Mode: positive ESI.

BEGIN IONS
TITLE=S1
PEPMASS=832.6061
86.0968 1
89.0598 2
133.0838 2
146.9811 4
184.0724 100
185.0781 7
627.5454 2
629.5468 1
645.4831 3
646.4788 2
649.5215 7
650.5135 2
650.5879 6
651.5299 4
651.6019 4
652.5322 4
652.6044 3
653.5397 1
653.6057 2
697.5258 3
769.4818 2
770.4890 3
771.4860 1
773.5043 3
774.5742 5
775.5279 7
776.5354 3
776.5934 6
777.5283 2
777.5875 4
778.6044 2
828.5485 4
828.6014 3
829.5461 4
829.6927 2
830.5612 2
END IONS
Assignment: Tentatively the lipid PS 39:1 (C45H86NO10P, [M+H]+). (p = 0.67). RT = 9.1 min

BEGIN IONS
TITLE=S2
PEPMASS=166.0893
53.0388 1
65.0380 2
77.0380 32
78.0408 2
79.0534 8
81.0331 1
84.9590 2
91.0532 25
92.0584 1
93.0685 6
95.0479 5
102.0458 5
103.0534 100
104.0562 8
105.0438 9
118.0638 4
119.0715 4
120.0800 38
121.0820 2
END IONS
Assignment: [M+H]+ of C9H11NO2, probably Phenylalanine, NC(Cc1ccccc1)C(=O)O. Class: Carboxylic acids and derivatives. (p = 0.88). RT = 0.5 min.
Fragment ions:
- m/z 120.0800 C8H10N+ phenylalanine immonium
- m/z 118.0638 C8H8N+ (CH4O2 lost)
- m/z 103.0534 C8H7+ (CH5NO2 lost)
- m/z 95.0479 C6H7O+ (C3H5NO lost)
- m/z 93.0685 C7H9+ from *Cc1ccccc1
- m/z 91.0532 C7H7+ benzyl/tropylium
- m/z 79.0534 C6H7+ from *c1ccccc1
- m/z 77.0380 C6H5+ phenyl
Ranked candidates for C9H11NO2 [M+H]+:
- Phenylalanine, NC(Cc1ccccc1)C(=O)O, p=0.88
- none of these, p=0.12

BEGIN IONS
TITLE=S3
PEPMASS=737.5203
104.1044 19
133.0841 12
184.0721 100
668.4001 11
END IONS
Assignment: Probably SM 36:6;O3, C41H73N2O7P, as [M+H]+. (p = 0.81). RT = 6.7 min

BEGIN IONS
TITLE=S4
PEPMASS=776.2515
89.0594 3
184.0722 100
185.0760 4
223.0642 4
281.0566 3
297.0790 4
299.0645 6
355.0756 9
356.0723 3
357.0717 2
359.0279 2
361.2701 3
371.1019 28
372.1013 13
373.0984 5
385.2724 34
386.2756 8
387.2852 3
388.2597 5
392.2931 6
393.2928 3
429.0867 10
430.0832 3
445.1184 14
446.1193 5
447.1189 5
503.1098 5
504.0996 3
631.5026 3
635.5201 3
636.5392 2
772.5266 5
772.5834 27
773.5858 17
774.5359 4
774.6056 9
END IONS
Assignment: Reads as siloxane background ion. A better scan would help confirm this. (p = 0.89). RT = 10.0 min

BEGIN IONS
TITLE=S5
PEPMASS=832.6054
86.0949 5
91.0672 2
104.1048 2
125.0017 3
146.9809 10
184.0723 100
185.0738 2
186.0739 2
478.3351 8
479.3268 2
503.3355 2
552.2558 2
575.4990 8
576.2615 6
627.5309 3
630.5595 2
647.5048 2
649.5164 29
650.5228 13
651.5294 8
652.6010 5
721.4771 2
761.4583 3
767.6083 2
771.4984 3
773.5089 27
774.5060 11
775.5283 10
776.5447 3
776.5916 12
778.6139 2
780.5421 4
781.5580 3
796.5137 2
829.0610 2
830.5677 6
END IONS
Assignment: Tentatively the lipid PS 39:1 (C45H86NO10P, [M+H]+). A better scan would help confirm this. (p = 0.61). RT = 7.8 min.
Fragment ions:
- m/z 86.0949 C5H12N+

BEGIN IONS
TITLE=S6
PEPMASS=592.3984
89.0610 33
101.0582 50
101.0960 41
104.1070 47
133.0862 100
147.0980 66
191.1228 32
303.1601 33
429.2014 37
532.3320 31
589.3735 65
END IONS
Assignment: Tentatively the lipid PC 22:1 (C30H59NO8P, [M]+). A better scan would help confirm this. (p = 0.68). RT = 6.8 min.
Fragment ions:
- m/z 303.1601 C18H23O4+
- m/z 104.1070 C5H14NO+
- m/z 101.0960 C6H13O+
- m/z 101.0582 C5H9O2+

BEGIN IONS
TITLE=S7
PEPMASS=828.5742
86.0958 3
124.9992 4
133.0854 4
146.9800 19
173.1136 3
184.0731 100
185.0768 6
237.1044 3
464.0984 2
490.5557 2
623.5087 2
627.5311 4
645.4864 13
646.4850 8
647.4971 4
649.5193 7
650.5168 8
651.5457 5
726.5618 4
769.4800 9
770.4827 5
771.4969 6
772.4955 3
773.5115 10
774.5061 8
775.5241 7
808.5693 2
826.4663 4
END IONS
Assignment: Ion formula probably C45H83NO10P+. (p = 0.51). RT = 8.5 min.
Fragment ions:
- m/z 775.5241 C45H76O8P+ (2 H2O + NH3 lost)

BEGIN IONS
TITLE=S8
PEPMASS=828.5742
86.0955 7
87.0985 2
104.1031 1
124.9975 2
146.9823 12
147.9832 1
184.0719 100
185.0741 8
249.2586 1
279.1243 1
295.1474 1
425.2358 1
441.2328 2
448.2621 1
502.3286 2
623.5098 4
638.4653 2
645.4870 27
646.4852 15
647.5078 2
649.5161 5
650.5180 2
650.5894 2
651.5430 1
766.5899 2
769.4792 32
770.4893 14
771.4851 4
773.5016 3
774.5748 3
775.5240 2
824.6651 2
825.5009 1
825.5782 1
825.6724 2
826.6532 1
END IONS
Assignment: Ion formula probably C45H83NO10P+. (p = 0.51). RT = 9.2 min.
Fragment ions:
- m/z 770.4893 C41H73NO10P+ (C4H10 lost)
- m/z 146.9823 C4H4O4P+
- m/z 86.0955 C5H12N+

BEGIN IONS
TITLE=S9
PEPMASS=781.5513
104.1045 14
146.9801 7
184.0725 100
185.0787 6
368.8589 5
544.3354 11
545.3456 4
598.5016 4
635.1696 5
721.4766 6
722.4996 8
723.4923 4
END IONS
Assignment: Ion formula probably C43H78N2O8P+. A better scan would help confirm this. (p = 0.62). RT = 6.6 min.
Fragment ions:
- m/z 721.4766 C41H70O8P+ (C2H8N2 lost)
- m/z 544.3354 C28H51NO7P+

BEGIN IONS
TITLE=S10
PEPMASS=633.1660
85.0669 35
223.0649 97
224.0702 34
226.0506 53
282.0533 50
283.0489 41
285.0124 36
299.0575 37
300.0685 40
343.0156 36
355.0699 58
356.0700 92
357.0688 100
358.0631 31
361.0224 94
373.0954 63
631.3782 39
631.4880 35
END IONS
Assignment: Reads as siloxane background ion. A better scan would help confirm this. (p = 0.93). RT = 9.0 min

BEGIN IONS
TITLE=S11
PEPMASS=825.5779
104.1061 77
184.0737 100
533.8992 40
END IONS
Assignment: C45H82N2O9P+; most likely C45H78NO9P as [M+NH4]+. No structure assigned. (p = 0.82). RT = 6.5 min.
Fragment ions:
- m/z 104.1061 C5H14NO+

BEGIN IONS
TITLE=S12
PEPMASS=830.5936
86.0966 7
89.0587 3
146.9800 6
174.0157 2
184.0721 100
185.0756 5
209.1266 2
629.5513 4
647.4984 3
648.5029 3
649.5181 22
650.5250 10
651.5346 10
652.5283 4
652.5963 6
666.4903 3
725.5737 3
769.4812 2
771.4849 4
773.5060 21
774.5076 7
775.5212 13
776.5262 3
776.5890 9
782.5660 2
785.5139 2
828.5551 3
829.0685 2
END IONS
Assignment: Ion formula probably C45H85NO10P+. RT = 8.3 min.
Fragment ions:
- m/z 650.5250 C39H73NO4P+ (C6H12O6 lost)
- m/z 629.5513 C41H73O4+
- m/z 86.0966 C5H12N+

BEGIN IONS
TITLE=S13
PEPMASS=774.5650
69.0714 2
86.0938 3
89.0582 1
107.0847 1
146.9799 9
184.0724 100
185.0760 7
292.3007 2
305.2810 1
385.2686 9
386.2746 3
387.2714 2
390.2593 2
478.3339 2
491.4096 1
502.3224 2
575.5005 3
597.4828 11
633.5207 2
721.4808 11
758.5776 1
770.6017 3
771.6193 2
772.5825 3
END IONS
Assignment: Tentatively the lipid PC 34:2;O (C42H80NO9P, [M+H]+). A better scan would help confirm this. (p = 0.59). RT = 8.4 min

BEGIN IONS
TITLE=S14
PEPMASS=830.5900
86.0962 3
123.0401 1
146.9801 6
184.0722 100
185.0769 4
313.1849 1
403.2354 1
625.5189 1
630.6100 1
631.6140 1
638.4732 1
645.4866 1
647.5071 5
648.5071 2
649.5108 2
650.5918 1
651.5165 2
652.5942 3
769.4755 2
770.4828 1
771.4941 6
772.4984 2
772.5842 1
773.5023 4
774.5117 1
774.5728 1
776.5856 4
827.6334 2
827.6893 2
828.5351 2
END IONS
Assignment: Ion formula probably C45H85NO10P+. RT = 9.8 min

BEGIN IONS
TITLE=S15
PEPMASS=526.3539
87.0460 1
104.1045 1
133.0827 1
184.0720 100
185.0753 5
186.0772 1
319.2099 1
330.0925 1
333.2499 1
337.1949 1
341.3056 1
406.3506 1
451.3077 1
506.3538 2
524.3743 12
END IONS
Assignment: C25H53NO8P+; most likely C25H52NO8P as [M+H]+. No structure assigned. Class: Glycerophospholipids. (p = 0.89). RT = 6.9 min

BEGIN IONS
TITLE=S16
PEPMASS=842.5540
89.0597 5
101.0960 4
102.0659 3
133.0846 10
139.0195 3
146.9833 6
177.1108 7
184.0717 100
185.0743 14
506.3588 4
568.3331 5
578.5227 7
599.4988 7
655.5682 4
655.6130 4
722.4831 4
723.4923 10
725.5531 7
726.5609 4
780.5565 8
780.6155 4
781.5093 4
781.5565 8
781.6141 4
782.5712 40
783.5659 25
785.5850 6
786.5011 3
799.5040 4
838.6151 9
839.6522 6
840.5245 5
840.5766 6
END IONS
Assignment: Ion formula probably C45H81NO11P+. (p = 0.54). RT = 8.8 min.
Fragment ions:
- m/z 723.4923 C41H72O8P+ (C4H9NO3 lost)
- m/z 568.3331 C30H51NO7P+
- m/z 146.9833 C4H4O4P+
- m/z 101.0960 C6H13O+

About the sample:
Organism: Homo sapiens
Acquired on: maXis
Clinical group: inflammatory bowel disease
Material: blood serum
Dataset: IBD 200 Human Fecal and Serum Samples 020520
Tags: human, fecal, IBD
